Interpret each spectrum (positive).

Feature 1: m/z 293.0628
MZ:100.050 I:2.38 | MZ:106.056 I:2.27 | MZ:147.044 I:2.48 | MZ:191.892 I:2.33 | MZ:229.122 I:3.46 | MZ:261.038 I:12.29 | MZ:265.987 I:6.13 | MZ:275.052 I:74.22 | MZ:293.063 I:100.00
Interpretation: Best ion formula, uncertain: C12H14NaO7+. Another ion of the same compound would help confirm this. Estimated probability 0.88. RT = 2.9 min.
Peak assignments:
293.063 precursor
275.052 C12H12NaO6+ loss of H2O
261.038 C11H10NaO6+ loss of CH4O

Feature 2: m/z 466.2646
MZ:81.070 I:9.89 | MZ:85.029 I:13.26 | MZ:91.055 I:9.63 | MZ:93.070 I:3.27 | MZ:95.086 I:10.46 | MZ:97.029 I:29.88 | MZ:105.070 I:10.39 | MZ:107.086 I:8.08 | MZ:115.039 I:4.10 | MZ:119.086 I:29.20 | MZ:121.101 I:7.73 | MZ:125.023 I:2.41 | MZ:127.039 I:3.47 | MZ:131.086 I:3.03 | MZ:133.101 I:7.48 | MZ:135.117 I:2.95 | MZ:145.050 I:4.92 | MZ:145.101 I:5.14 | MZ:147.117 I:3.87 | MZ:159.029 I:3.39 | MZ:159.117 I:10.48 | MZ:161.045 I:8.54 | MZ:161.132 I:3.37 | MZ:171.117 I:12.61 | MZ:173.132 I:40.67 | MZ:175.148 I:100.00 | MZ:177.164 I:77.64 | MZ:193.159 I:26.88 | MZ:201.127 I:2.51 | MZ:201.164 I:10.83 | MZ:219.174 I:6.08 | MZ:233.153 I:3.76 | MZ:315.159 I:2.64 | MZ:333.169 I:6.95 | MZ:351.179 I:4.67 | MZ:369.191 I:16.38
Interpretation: Best ion formula, uncertain: C21H40NO10+. Estimated probability 0.59. RT = 2.9 min.
Peak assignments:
369.191 C19H29O7+ loss of C2H11NO3
219.174 C15H23O+
201.164 C15H21+
193.159 C13H21O+
177.164 C13H21+
175.148 C13H19+
173.132 C13H17+
171.117 C13H15+
161.045 C6H9O5+
159.117 C12H15+
145.101 C11H13+
145.050 C6H9O4+
133.101 C10H13+
121.101 C9H13+
119.086 C9H11+
115.039 C5H7O3+
107.086 C8H11+
105.070 C8H9+
97.029 C5H5O2+
95.086 C7H11+
91.055 C7H7+
85.029 C4H5O2+
81.070 C6H9+

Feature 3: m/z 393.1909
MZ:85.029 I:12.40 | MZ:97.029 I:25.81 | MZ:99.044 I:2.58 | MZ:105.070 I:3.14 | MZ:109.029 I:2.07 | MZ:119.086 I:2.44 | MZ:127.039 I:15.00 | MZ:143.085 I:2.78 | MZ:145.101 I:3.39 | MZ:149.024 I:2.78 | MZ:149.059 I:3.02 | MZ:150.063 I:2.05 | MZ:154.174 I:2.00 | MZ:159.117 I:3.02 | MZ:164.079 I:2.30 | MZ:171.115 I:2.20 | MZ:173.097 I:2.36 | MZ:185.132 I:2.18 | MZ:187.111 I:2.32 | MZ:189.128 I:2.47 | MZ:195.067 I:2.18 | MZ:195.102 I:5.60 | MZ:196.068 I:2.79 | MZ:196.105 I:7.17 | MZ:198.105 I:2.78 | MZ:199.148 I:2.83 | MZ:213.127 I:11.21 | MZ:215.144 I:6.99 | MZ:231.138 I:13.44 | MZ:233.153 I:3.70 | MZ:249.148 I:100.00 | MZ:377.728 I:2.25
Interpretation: Best ion formula, uncertain: C21H29O7+. Estimated probability 0.66. RT = 2.9 min.
Possible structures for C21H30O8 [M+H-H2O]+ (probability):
Pteroside D, Cc1cc2c(c(C)c1CCOC1OC(CO)C(O)C(O)C1O)C(=O)C(C)(C)C2O (6%)
Pteroside A, Cc1cc2c(c(C)c1CCOC1OC(CO)C(O)C(O)C1O)C(=O)C(C)(CO)C2 (4%)
Onitin 2'-O-glucoside, Cc1c(O)c2c(c(C)c1CCOC1OC(CO)C(O)C(O)C1O)C(=O)C(C)(C)C2 (3%)
none of these (87%)
Peak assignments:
249.148 C15H21O3+ loss of C6H8O4
231.138 C15H19O2+ loss of C6H10O5
215.144 C15H19O+ loss of C6H10O6
213.127 C15H17O+ loss of C6H12O6
195.102 C11H15O3+ loss of C10H14O4
127.039 C6H7O3+
97.029 C5H5O2+
85.029 C4H5O2+

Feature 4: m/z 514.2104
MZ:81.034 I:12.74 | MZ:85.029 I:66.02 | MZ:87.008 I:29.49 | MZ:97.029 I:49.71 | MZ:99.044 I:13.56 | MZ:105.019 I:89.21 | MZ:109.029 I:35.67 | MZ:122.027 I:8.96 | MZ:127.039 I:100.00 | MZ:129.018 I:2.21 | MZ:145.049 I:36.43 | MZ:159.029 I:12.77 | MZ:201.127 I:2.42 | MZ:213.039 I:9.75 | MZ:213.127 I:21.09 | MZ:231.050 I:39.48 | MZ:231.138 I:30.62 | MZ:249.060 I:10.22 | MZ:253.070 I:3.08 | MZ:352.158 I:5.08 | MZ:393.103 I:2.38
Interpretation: The ion is C24H36NO9S+. This scan alone may not settle the call. Estimated probability 0.92. RT = 3.0 min.
Peak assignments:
352.158 C18H26NO4S+ loss of C6H10O5
249.060 C9H13O8+
231.138 C15H19O2+
231.050 C9H11O7+
213.127 C15H17O+
213.039 C9H9O6+
159.029 C6H7O5+
145.049 C6H9O4+
127.039 C6H7O3+
122.027 C3H8NO2S+
109.029 C6H5O2+
105.019 C3H5O4+
99.044 C5H7O2+
97.029 C5H5O2+
87.008 C3H3O3+
85.029 C4H5O2+
81.034 C5H5O+

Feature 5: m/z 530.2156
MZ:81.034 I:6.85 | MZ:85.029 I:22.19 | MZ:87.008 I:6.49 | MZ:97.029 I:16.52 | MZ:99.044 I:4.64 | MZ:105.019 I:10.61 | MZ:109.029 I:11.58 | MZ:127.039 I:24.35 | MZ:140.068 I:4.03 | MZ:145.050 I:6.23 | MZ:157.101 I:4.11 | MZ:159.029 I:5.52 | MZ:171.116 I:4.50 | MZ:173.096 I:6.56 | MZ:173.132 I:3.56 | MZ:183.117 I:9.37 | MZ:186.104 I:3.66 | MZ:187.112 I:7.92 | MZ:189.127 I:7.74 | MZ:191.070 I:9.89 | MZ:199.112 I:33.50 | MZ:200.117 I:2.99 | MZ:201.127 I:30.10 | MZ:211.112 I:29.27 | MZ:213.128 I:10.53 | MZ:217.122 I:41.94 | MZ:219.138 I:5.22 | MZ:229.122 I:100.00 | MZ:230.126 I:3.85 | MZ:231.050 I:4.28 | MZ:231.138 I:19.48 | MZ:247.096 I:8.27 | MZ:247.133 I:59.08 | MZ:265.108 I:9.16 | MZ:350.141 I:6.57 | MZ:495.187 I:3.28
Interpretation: By mass alone: 159.029 C6H7O5+, 145.050 C6H9O4+, 127.039 C6H7O3+, 109.029 C6H5O2+, 105.019 C3H5O4+, 97.029 C5H5O2+, 87.008 C3H3O3+, 85.029 C4H5O2+, 81.034 C5H5O+. RT = 3.0 min

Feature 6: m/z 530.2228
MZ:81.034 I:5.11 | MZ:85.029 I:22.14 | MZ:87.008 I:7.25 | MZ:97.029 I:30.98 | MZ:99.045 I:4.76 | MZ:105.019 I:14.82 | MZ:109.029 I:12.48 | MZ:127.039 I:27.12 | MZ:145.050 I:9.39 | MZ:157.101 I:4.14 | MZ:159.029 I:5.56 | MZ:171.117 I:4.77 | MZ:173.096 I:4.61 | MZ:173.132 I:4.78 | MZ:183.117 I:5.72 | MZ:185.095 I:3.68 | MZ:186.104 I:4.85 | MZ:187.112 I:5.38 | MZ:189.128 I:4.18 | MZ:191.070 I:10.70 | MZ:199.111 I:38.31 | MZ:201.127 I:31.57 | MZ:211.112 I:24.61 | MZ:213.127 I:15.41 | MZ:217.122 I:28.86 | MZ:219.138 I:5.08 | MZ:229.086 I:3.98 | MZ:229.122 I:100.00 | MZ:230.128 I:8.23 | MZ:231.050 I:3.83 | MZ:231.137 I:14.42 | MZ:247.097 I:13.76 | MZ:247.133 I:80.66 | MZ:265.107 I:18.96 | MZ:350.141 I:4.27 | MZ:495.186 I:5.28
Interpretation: Best ion formula, uncertain: C24H36NO12+. Another ion of the same compound would help confirm this. Estimated probability 0.55. RT = 3.0 min.
Peak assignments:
495.186 C24H31O11+ loss of H2O + NH3
265.107 C14H17O5+
247.133 C15H19O3+
247.097 C14H15O4+
231.137 C15H19O2+
229.122 C15H17O2+
219.138 C14H19O2+
217.122 C14H17O2+
213.127 C15H17O+
211.112 C15H15O+
201.127 C14H17O+
199.111 C14H15O+
191.070 C11H11O3+
189.128 C13H17O+
187.112 C13H15O+
183.117 C14H15+
173.132 C13H17+
173.096 C12H13O+
171.117 C13H15+
159.029 C6H7O5+
157.101 C12H13+
145.050 C6H9O4+
127.039 C6H7O3+
109.029 C6H5O2+
105.019 C3H5O4+
99.045 C5H7O2+
97.029 C5H5O2+
87.008 C3H3O3+
85.029 C4H5O2+
81.034 C5H5O+

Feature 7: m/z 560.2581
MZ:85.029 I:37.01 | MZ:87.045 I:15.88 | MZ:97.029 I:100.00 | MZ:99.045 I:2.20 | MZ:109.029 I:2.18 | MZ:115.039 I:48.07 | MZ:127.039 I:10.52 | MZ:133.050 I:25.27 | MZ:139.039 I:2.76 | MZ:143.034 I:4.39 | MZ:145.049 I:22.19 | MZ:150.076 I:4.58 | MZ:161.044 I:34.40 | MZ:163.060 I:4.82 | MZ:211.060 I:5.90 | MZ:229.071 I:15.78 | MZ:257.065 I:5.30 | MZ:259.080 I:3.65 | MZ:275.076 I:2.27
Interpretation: By mass alone: 161.044 C6H9O5+, 145.049 C6H9O4+, 133.050 C5H9O4+, 127.039 C6H7O3+, 115.039 C5H7O3+, 97.029 C5H5O2+, 87.045 C4H7O2+, 85.029 C4H5O2+. RT = 3.0 min

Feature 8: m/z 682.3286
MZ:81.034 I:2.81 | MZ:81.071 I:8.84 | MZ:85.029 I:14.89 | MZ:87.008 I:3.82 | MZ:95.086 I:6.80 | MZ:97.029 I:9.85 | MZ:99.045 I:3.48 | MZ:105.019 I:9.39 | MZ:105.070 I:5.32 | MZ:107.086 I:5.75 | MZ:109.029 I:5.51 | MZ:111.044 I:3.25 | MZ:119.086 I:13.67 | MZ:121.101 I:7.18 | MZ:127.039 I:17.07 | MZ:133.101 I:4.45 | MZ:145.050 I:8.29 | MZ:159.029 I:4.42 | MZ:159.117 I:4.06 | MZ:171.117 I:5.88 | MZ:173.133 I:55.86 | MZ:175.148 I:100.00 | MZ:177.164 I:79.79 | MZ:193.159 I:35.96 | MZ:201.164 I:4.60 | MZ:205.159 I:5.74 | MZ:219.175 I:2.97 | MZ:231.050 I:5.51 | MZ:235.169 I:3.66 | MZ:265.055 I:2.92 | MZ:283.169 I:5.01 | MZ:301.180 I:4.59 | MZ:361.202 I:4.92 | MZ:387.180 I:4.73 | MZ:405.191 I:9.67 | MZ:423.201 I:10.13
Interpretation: Best ion formula, uncertain: C30H52NO16+. Estimated probability 0.70. RT = 3.1 min.
Peak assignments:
361.202 C21H29O5+
301.180 C19H25O3+
283.169 C19H23O2+
231.050 C9H11O7+
205.159 C14H21O+
201.164 C15H21+
193.159 C13H21O+
177.164 C13H21+
175.148 C13H19+
173.133 C13H17+
171.117 C13H15+
159.117 C12H15+
159.029 C6H7O5+
145.050 C6H9O4+
133.101 C10H13+
127.039 C6H7O3+
121.101 C9H13+
119.086 C9H11+
109.029 C6H5O2+
107.086 C8H11+
105.070 C8H9+
105.019 C3H5O4+
97.029 C5H5O2+
95.086 C7H11+
85.029 C4H5O2+
81.071 C6H9+

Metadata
Species: Stachytarpheta cayennensis
Mass spectrometer: Q Exactive
Sample: latitude and longitude as deposited: 21.62 N, 158.02 W; extract: methanol-water (4:1); method: C18 reverse phase, positive mode, Q Exactive; material: plant
Project: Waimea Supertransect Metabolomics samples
